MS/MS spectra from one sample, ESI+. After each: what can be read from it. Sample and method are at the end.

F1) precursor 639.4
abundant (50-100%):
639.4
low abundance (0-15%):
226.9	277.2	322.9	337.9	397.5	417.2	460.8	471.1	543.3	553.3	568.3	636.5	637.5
Ion formula probably C33H60NaO10+. This ion alone may not settle the call. It comes off at 6.6 min.

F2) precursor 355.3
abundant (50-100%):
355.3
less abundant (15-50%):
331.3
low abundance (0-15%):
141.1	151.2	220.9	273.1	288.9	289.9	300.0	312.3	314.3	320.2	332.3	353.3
Composition C19H40NaO4+; not identified further. This ion alone may not settle the call. It comes off at 7.1 min.

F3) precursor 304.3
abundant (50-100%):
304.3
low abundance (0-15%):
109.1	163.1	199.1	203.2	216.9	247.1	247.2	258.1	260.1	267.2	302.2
Composition C18H35NNaO+; not identified further. This ion alone may not settle the call. It comes off at 8.3 min.

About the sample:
Source: Cyanobacteria
Instrument: maXis
Preparation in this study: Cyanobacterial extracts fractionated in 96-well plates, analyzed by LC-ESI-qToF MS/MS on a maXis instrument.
Run details: method: LC-ESI-qToF MS/MS, maXis
Project: Cyanobacteria
